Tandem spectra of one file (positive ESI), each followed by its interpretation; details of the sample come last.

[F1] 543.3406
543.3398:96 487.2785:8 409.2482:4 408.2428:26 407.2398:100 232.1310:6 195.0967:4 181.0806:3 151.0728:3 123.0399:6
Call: Formula candidates: C31H47N2O6+ (93% of fragment height). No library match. It comes off at 351 s.

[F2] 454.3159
268.1190:4 251.1099:14 250.1064:100 248.0912:5[C13H14NO4+] 240.1223:4[C12H18NO4+] 232.0959:6[C13H14NO3+] 223.1124:3 222.1113:31[C12H16NO3+] 206.0802:6[C11H12NO3+] 205.1038:3 204.1011:30[C12H14NO2+] 194.1159:5[C11H16NO2+] 179.1253:5 178.1213:39[C11H16NO+] 177.1079:4 177.0900:4 176.1055:39[C11H14NO+] 167.1052:6[C10H15O2+] 154.0844:3 151.1107:12[C10H15O+] 150.0978:6 149.0947:43[C10H13O+] 148.1108:5[C10H14N+] 136.0742:21[C8H10NO+] 107.0479:5[C7H7O+]
Call: Ion formula probably C25H44NO6+. Another ion of the same compound would help confirm this. Confidence 0.71. It comes off at 352 s.

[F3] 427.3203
425.4465:6 410.3139:16 409.3104:53 391.2998:6 381.3912:7 380.3885:23 339.2328:5 299.1996:4 298.1922:3 286.1875:20 285.1842:100[C19H25O2+ loss of C9H18O] 284.1767:27[C19H24O2+•] 283.1674:4 267.1738:16[C19H23O+ loss of C9H20O2] 265.1585:4 252.1482:3 251.1425:6 245.1525:4[C16H21O2+ loss of C12H22O] 227.1413:9[C16H19O+] 225.1263:4 187.1104:5[C13H15O+] 173.0955:3 163.1469:8[C12H19+] 135.1150:4 121.0997:3 107.0846:5[C8H11+] 83.0845:4[C6H11+] 69.0693:3
Call: Ion C28H43O3+, likely [M+H]+ of C28H42O3; structure open. Likely class: Steroids and steroid derivatives. Confidence 0.90. It comes off at 358 s.
Candidates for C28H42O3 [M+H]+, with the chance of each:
3beta,14beta-dihydroxyergosta-5,8,22-trien-7-one, CC(C)C(C)C=CC(C)C1CCC2(O)C3=C(CCC12C)C1(C)CCC(O)CC1=CC3=O, p=0.06
CC(C)C(C)C=CC(C)C1CC(O)C2C3=C(CCC12C)C1(C)CCC(O)CC1=CC3=O (in silico), p=0.05
CC(C)C(C)C=CC(C)C1(O)CCC2C3=C(CCC21C)C1(C)CCC(O)CC1=CC3=O (in silico), p=0.03
none of these, p=0.86

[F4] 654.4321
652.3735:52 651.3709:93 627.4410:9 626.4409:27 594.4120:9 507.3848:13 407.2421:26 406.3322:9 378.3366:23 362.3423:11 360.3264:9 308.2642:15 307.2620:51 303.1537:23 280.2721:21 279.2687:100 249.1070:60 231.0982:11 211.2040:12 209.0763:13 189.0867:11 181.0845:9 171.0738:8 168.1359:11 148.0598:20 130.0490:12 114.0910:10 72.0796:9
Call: Fragments with one fitting formula: 130.0490 C5H8NO3+, 114.0910 C6H12NO+, 72.0796 C4H10N+. No confident formula. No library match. It comes off at 358 s.

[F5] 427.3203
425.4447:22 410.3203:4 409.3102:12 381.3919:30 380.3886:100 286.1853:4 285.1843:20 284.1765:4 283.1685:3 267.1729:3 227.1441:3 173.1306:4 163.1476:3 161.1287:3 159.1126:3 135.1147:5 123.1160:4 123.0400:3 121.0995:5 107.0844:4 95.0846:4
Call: Ion formula probably C28H43O3+. Much of the strong signal is not assigned to this ion. It comes off at 360 s.

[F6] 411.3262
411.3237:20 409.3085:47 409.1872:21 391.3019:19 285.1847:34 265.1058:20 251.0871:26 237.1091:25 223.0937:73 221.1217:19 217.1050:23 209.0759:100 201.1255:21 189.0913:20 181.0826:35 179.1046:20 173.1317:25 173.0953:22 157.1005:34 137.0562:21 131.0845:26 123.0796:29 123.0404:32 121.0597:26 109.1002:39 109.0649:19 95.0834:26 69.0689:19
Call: Ion formula probably C28H43O2+. A better scan would help confirm this. It comes off at 362 s.

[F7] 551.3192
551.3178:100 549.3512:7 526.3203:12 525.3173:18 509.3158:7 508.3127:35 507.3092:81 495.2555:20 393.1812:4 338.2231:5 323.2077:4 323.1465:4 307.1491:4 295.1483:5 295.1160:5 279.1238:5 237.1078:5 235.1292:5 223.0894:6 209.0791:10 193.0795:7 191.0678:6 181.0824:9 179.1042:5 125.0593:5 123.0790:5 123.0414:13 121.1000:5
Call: Neutral losses: C4H8 to 495.2555. Fragments with one fitting formula: 125.0593 C7H9O2+, 121.1000 C9H13+. No confident formula. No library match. It comes off at 371 s.

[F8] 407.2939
391.2997:25 327.2316:57[C22H31O2+ loss of C6H8] 285.1843:16[C19H25O2+ loss of C9H14] 284.1754:15[C19H24O2+•] 283.1691:20[C19H23O2+ loss of C9H16] 267.1743:22 266.1648:35[C19H22O+•] 265.1571:19[C19H21O+ loss of C9H18O] 251.1423:19[C18H19O+ loss of C10H20O] 231.1738:23[C16H23O+ loss of C12H16O] 229.1574:100[C16H21O+ loss of C12H18O] 227.1421:24[C16H19O+ loss of C12H20O] 225.1263:16[C16H17O+ loss of C12H22O] 211.1482:17 201.1265:55[C14H17O+] 189.1263:15[C13H17O+] 183.1157:17[C14H15+] 173.1315:14[C13H17+] 173.0943:26[C12H13O+] 171.1155:35[C13H15+] 161.1313:20[C12H17+] 159.1147:14[C12H15+] 157.1005:18[C12H13+] 147.1161:16[C11H15+] 143.0837:17[C11H11+] 121.0994:14[C9H13+] 107.0838:17[C8H11+] 81.0690:14[C6H9+]
Call: Ion formula probably C28H39O2+. A better scan would help confirm this. Confidence 0.77. It comes off at 372 s.

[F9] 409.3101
409.3102:100[precursor] 407.2962:32 391.2988:14[C28H39O+ loss of H2O] 284.1758:11[C19H24O2+•] 283.1713:11 267.1723:24[C19H23O+ loss of C9H18O] 266.1674:20 231.1734:16[C16H23O+ loss of C12H18O] 230.1627:9 229.1577:59[C16H21O+ loss of C12H20O] 227.1418:10[C16H19O+ loss of C12H22O] 225.1279:9 202.1306:9 201.1272:25[C14H17O+] 189.1249:10[C13H17O+] 187.1105:10[C13H15O+] 183.1167:16[C14H15+] 173.0949:26[C12H13O+] 171.1148:16[C13H15+] 161.1308:10[C12H17+] 159.1164:8[C12H15+] 157.0992:16[C12H13+] 131.0841:9[C10H11+] 123.0782:11 107.0842:9[C8H11+] 97.0631:9[C6H9O+] 95.0852:10[C7H11+] 83.0841:12[C6H11+]
Call: Ion formula probably C28H41O2+. Confidence 0.56. It comes off at 373 s.

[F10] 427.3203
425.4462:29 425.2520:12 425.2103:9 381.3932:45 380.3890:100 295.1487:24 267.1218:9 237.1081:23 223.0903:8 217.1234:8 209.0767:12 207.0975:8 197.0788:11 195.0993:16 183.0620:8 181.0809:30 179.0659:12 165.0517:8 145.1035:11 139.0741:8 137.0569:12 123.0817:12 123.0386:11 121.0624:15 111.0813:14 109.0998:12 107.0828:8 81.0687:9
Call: Ion formula probably C28H43O3+. Much of the strong signal is not assigned to this ion. It comes off at 374 s.

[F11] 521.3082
521.3087:100[precursor] 519.4886:2 518.4743:1 518.3711:1 468.2648:2 467.2628:8 466.2483:2 465.2456:12[C23H38NaO8+ loss of C4H8] 446.3963:1 409.1805:1[C19H30NaO8+ loss of C8H16] 393.1873:1[C19H30NaO7+ loss of C8H16O] 391.1762:1 331.1558:2 275.0896:1[C15H15O5+] 257.0804:1[C15H13O4+] 249.1081:1[C12H18NaO4+] 241.0697:2[C11H13O6+] 223.0568:2[C9H12NaO5+] 213.0759:1 197.0859:1 195.0646:1[C10H11O4+] 193.0816:1[C9H14NaO3+] 169.0500:1 151.0739:1[C9H11O2+] 149.0593:1[C9H9O2+] 123.1159:3[C9H15+] 123.0778:1[C6H12NaO+] 123.0396:1
Call: Ion C27H46NaO8+, likely [M+Na]+ of C27H46O8; structure open. A better scan would help confirm this. Confidence 0.76. It comes off at 377 s.

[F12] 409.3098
409.3096:100[precursor] 393.3117:8 392.3038:9 391.2998:27 351.2660:20[C25H35O+ loss of C3H6O] 283.1678:14[C19H23O2+ loss of C9H18] 267.1731:15[C19H23O+ loss of C9H18O] 265.1578:10[C19H21O+ loss of C9H20O] 249.1634:7[C19H21+ loss of C9H20O2] 239.1788:9[C18H23+ loss of C10H18O2] 239.1398:8[C17H19O+ loss of C11H22O] 229.1586:7 225.1268:10[C16H17O+ loss of C12H24O] 211.1479:17[C16H19+ loss of C12H22O2] 209.1306:9[C16H17+] 191.1054:21[C12H15O2+] 185.1315:9[C14H17+] 183.1163:11[C14H15+] 173.0950:30[C12H13O+] 171.1160:7[C13H15+] 159.1158:8[C12H15+] 157.0995:11[C12H13+] 155.0839:11[C12H11+] 145.1007:10[C11H13+] 131.0841:7[C10H11+] 107.0848:7[C8H11+] 83.0844:7[C6H11+] 69.0693:10[C5H9+]
Call: Ion formula probably C28H41O2+. Confidence 0.63. It comes off at 382 s.

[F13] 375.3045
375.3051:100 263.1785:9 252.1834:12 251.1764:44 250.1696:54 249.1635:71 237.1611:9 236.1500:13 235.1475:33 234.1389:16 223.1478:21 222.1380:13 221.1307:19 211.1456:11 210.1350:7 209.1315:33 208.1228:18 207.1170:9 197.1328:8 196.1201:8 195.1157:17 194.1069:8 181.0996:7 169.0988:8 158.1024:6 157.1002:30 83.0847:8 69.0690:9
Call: Formula candidates: C28H39+ (85% of fragment height). Under C28H39+: main product ions: 263.1785 C20H23+, 251.1764 C19H23+, 249.1635 C19H21+, 237.1611 C18H21+, 235.1475 C18H19+, 223.1478 C17H19+, 221.1307 C17H17+, 211.1456 C16H19+, 209.1315 C16H17+, 195.1157 C15H15+, 181.0996 C14H13+, 157.1002 C12H13+, 83.0847 C6H11+, 69.0690 C5H9+. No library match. It comes off at 387 s.

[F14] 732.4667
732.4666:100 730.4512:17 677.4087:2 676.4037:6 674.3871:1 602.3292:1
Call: Neutral losses: C4H8 to 676.4037. Formula candidates: C41H66NO10+ (100% of fragment height). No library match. It comes off at 399 s.

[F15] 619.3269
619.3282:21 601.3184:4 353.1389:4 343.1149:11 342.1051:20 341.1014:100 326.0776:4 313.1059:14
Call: Formula candidates: C34H51O8S+ (92% of fragment height). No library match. It comes off at 401 s.

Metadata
Organism or sample type: Talaromyces pinophilus
Acquired on: impact HD
Study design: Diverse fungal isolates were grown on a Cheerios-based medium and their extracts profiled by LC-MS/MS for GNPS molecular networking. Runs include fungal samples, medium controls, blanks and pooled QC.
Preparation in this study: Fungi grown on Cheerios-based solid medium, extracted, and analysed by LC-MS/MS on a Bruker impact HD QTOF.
Sample metadata: medium: Cheerios-based medium; material: fungal culture extract
Data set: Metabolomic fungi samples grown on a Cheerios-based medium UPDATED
